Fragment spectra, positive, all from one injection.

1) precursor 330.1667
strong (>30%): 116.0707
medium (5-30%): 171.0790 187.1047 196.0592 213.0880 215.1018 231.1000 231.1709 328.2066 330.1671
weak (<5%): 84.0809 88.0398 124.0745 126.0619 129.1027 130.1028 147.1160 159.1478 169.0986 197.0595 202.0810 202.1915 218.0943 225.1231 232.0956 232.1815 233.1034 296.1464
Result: [M+H]+ of C14H23N3O6; probably Val-Asp-Pro, CC(C)C(N)C(=O)NC(CC(=O)O)C(=O)N1CCCC1C(=O)O or a near isomer. Class: Carboxylic acids and derivatives. It comes off at 118 s.
Candidates for C14H23N3O6 [M+H]+, with the chance of each: Val-Asp-Pro, CC(C)C(N)C(=O)NC(CC(=O)O)C(=O)N1CCCC1C(=O)O, p=0.71 | something else, p=0.29
Peak assignments: m/z 116.0707 C5H10NO2+ | m/z 129.1027 C6H13N2O+ | m/z 215.1018 C9H15N2O4+ (loss of C5H9NO2) | m/z 231.1000 C12H13N3O2+• | m/z 231.1709 C11H23N2O3+ (loss of C3HNO3) | m/z 330.1671 C14H24N3O6+ (precursor)

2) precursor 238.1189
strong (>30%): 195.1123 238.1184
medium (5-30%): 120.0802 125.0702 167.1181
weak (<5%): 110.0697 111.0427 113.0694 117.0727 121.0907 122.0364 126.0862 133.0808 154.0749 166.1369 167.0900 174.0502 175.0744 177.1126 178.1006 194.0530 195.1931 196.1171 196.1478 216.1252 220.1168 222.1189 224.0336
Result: Ion formula probably C11H16N3O3+. It comes off at 120 s.
Candidates for C11H15N3O3 [M+H]+, with the chance of each: O=C=NCCCCN1C(=O)C2CCCN2C1=O (in silico), p=0.10 | something else, p=0.90
Peak assignments: m/z 120.0802 C8H10N+ (loss of C3H6N2O3) | m/z 125.0702 C6H9N2O+ (loss of C5H7NO2) | m/z 167.1181 C9H15N2O+ (loss of C2HNO2) | m/z 195.1123 C10H15N2O2+ (loss of HNCO) | m/z 238.1184 C11H16N3O3+ (precursor)

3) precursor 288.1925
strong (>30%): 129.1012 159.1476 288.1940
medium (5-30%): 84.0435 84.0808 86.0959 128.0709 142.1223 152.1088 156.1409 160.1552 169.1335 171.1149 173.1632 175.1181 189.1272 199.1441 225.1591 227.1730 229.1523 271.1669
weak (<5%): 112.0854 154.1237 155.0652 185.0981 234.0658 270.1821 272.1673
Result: Losses from the precursor: NH3 to 271.1669. Fragments with one fitting formula: 169.1335 C9H17N2O+, 160.1552 C6H18N5+, 142.1223 C8H16NO+, 128.0709 C6H10NO2+, 86.0959 C5H12N+, 84.0808 C5H10N+. Often a marker: 86.0959 (leucine or isoleucine immonium), 84.0808 (lysine or pipecolate immonium); isomers are possible. It comes off at 123 s.

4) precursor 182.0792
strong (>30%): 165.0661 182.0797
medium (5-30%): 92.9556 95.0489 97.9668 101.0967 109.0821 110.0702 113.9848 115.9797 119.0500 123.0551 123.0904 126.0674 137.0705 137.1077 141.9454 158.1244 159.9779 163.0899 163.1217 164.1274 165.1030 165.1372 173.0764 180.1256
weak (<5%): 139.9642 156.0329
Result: Ion formula probably C7H13NNaO3+. This scan alone may not settle the call. It comes off at 125 s.

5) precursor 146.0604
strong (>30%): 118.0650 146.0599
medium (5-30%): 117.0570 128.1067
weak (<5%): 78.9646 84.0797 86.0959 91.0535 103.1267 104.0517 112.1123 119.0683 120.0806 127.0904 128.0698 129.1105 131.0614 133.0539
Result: The ion is C9H8NO+. This scan alone may not settle the call. It comes off at 128 s.
Peak assignments: m/z 118.0650 C8H8N+ (loss of CO) | m/z 146.0599 C9H8NO+ (precursor)

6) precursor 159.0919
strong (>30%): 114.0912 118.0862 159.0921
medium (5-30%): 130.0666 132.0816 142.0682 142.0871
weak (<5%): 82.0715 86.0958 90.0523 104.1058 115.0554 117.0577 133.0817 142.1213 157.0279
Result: The ion is C10H11N2+. This scan alone may not settle the call. Much of the strong signal is not assigned to this ion. It comes off at 130 s.

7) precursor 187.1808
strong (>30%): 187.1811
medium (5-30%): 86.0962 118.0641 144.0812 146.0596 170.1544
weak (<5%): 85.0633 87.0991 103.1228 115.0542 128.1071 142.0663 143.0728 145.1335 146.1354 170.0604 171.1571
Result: The ion is C10H23N2O+. It comes off at 132 s.

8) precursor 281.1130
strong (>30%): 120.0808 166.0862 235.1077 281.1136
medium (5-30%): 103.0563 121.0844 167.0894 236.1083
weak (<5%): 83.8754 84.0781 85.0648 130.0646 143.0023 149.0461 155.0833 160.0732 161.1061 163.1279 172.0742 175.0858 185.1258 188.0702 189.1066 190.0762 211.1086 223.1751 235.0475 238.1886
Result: [M+H]+ of C13H16N2O5; probably Asp-Phe, NC(CC(=O)O)C(=O)NC(Cc1ccccc1)C(=O)O or a near isomer. It comes off at 137 s.
Candidates for C13H16N2O5 [M+H]+, with the chance of each: beta-aspartyl-phenylalanine, NC(CC(=O)NC(Cc1ccccc1)C(=O)O)C(=O)O, p=0.30 | Asp-Phe, NC(CC(=O)O)C(=O)NC(Cc1ccccc1)C(=O)O, p=0.15 | something else, p=0.55
Peak assignments: m/z 120.0808 C8H10N+ (loss of C5H7NO5) | m/z 166.0862 C9H12NO2+ (loss of C4H5NO3) | m/z 235.1077 C12H15N2O3+ (loss of CH2O2) | m/z 281.1136 C13H17N2O5+ (precursor)

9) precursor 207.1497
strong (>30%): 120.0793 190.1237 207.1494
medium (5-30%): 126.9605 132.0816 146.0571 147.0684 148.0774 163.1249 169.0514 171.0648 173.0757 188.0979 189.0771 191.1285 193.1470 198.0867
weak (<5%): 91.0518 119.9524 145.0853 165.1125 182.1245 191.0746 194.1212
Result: Ion formula probably C12H19N2O+. It comes off at 138 s.

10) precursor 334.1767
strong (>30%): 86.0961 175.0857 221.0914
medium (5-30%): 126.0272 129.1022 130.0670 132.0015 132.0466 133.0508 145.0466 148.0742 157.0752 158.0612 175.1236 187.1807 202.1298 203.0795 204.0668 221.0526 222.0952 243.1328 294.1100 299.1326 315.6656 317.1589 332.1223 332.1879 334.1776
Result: Ion C17H24N3O4+, likely [M+H]+ of C17H23N3O4; structure open. Class: Carboxylic acids and derivatives. It comes off at 139 s.
Peak assignments: m/z 86.0961 C5H12N+ | m/z 129.1022 C6H13N2O+ | m/z 157.0752 C10H9N2+ (loss of C7H15NO4) | m/z 175.0857 C10H11N2O+ (loss of C7H13NO3) | m/z 175.1236 C11H15N2+ (loss of C6H9NO4) | m/z 221.0914 C11H13N2O3+ (loss of C6H11NO) | m/z 334.1776 C17H24N3O4+ (precursor)

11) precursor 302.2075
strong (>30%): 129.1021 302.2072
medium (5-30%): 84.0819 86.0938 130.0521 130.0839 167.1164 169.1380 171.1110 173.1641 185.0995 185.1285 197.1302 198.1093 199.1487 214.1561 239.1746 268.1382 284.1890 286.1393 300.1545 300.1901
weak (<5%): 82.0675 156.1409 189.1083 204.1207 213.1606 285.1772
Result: Ion formula probably C14H28N3O4+. It comes off at 139 s.

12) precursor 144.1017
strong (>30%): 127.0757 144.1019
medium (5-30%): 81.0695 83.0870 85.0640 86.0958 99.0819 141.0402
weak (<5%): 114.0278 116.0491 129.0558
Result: Ion formula probably C7H14NO2+. It comes off at 140 s.
Peak assignments: m/z 81.0695 C6H9+ (loss of CH5NO2) | m/z 85.0640 C5H9O+ (loss of C2H5NO) | m/z 86.0958 C5H12N+ (loss of C2H2O2) | m/z 127.0757 C7H11O2+ (loss of NH3) | m/z 144.1019 C7H14NO2+ (precursor)

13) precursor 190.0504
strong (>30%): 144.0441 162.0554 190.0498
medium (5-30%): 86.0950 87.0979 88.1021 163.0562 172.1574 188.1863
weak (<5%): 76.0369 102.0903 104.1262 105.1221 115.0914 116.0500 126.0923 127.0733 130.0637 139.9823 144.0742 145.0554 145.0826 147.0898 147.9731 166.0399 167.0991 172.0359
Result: Ion C10H8NO3+, likely [M+H]+ of C10H7NO3; structure open. This scan alone may not settle the call. It comes off at 140 s.
Candidates for C10H7NO3 [M+H]+, with the chance of each: Kynurenic acid, O=C(O)c1cc(=O)c2ccccc2[nH]1, p=0.28 | 8-hydroxy-2-quinolinecarboxylic acid, O=C(O)c1ccc2cccc(O)c2n1, p=0.08 | something else, p=0.64
Peak assignments: m/z 116.0500 C8H6N+ (loss of C2H2O3) | m/z 144.0441 C9H6NO+ (loss of CH2O2) | m/z 162.0554 C9H8NO2+ (loss of CO) | m/z 190.0498 C10H8NO3+ (precursor)

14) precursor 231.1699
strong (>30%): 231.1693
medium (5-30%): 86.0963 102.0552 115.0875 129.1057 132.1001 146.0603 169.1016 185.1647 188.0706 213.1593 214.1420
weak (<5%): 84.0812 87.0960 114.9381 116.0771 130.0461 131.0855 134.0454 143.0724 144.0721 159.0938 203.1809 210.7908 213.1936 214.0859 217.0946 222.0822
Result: Ion formula probably C11H23N2O3+. This scan alone may not settle the call. It comes off at 140 s.

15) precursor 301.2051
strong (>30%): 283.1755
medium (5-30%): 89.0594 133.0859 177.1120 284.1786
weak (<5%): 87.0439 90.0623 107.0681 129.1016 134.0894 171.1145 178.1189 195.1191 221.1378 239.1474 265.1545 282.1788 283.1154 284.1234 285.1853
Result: Fragments with one fitting formula: 89.0594 C4H9O2+. Often a marker: 89.0594 (polyethylene glycol unit); isomers are possible. It comes off at 147 s.

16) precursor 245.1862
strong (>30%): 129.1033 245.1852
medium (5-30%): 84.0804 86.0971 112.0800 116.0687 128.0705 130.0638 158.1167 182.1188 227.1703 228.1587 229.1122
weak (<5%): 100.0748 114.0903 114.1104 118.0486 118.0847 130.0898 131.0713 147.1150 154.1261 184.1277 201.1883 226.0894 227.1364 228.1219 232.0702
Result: Ion C12H25N2O3+, likely [M+H]+ of C12H24N2O3; structure open. It comes off at 147 s.

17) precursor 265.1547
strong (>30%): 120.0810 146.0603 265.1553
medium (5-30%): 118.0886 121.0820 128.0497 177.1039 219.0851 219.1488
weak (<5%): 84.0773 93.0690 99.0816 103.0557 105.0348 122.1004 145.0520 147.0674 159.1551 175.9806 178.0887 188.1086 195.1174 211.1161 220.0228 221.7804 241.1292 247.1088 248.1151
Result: Ion C14H21N2O3+, likely [M+H]+ of C14H20N2O3; structure open. Class: Carboxylic acids and derivatives. It comes off at 147 s.
Peak assignments: m/z 120.0810 C8H10N+ (loss of C6H11NO3) | m/z 128.0497 C9H6N+ (loss of C5H15NO3) | m/z 146.0603 C9H8NO+ (loss of C5H13NO2) | m/z 219.1488 C13H19N2O+ (loss of CH2O2) | m/z 265.1553 C14H21N2O3+ (precursor)

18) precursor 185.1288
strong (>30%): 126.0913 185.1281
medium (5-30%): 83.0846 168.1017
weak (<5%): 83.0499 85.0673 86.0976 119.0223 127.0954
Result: Ion C9H17N2O2+, likely [M+H]+ of C9H16N2O2; structure open. It comes off at 149 s.
Peak assignments: m/z 83.0846 C6H11+ (loss of C3H6N2O2) | m/z 126.0913 C7H12NO+ (loss of C2H5NO) | m/z 168.1017 C9H14NO2+ (loss of NH3) | m/z 185.1281 C9H17N2O2+ (precursor)

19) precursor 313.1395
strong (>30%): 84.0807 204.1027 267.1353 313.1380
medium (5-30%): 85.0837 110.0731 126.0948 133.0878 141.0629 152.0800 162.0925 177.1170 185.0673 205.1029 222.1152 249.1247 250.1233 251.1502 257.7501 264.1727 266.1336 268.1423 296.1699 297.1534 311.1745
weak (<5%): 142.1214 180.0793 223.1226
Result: Ion formula probably C14H21N2O6+. Another ion of the same compound would help confirm this. It comes off at 149 s.

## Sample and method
Organism: Homo sapiens
Acquired on: maXis impact HD
Material: stool (fecal swab)
Extract: 90% ethanol-water
Method: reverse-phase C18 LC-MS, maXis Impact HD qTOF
Title: American Gut Phase 1 - Metabolomics
Tags: human, stool, fecal, metabolome
Accession: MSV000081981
